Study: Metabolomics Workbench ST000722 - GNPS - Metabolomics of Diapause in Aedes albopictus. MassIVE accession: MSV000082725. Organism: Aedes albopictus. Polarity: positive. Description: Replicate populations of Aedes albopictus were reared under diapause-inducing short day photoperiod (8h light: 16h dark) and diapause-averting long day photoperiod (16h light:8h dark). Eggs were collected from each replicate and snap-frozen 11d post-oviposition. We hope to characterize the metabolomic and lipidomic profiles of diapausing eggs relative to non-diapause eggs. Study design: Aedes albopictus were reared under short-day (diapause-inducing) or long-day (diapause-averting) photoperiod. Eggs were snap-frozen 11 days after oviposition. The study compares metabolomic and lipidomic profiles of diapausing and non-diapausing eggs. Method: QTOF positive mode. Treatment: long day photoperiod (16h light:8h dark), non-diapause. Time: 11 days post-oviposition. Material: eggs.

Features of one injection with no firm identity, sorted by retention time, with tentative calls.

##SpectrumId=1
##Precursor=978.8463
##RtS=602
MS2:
[978.8450, 999] C63H112NO6+ precursor
[961.8371, 69] C63H111NO5+•
[943.8712, 48]
[943.7968, 75]
[898.8945, 96]
[821.7401, 29] C55H97O4+
[820.7721, 50] C52H102NO5+
[820.7418, 99] C51H98NO6+
[689.6213, 34] C48H81O2+
[687.6203, 31]
[686.6367, 30]
[550.5105, 30] C39H66O+•
[549.4864, 131] C35H65O4+
[175.1194, 59]
Interpretation: Ion formula probably C63H112NO6+. (p = 0.76)

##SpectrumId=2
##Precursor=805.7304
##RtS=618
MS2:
[805.7284, 528] C51H97O6+ precursor
[787.8334, 20]
[577.5191, 57] C37H69O4+
[551.5029, 342] C35H67O4+
[549.4859, 999] C35H65O4+
[523.4711, 34]
[521.4669, 11]
[239.2358, 13]
Interpretation: Ion formula probably C51H97O6+.

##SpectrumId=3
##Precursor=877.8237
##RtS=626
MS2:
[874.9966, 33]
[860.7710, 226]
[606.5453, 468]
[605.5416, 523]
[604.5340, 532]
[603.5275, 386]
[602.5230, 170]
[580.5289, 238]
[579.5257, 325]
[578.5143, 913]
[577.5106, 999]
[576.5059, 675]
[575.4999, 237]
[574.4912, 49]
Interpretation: Ion formula probably C56H109O6+. Another ion of the same compound would help confirm this. Some main peaks are unassigned, so the spectrum may be mixed.

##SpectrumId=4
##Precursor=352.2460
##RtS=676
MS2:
[352.2510, 431] C20H34NO4+ precursor
[335.2370, 13]
[317.2407, 15]
[317.1385, 14]
[279.0875, 35]
[86.1001, 38]
[74.0975, 999] C4H12N+
Interpretation: Ion formula probably C20H34NO4+. This scan alone may not settle the call. (p = 0.85)

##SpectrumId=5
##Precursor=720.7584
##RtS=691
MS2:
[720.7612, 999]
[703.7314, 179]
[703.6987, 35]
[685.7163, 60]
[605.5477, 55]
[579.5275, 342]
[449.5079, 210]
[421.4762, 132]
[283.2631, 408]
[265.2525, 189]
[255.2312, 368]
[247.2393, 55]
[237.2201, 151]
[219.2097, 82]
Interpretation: Neutral losses: NH3 to 703.7314, H2O + NH3 to 685.7163.

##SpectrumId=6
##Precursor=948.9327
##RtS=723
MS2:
[948.9219, 999] C61H122NO5+ precursor
[931.9453, 25]
[931.9078, 77] C61H119O5+ (loss of NH3)
[677.6813, 275] C45H89O3+
[675.6640, 95] C45H87O3+
[661.6086, 71]
[649.6499, 507] C43H85O3+
[647.6356, 55] C43H83O3+
[633.5835, 20]
[619.6016, 54] C41H79O3+
[605.5475, 20]
[591.5715, 90] C39H75O3+
[577.5165, 25]
[563.5396, 116] C37H71O3+
Interpretation: Ion formula probably C61H122NO5+.

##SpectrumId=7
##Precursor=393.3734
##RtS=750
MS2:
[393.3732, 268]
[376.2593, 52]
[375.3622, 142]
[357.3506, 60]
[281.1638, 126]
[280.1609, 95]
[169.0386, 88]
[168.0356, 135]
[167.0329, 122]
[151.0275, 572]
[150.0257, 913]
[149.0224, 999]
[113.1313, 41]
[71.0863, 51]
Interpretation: Neutral losses: H2O to 375.3622. By mass alone: 71.0863 C5H11+.
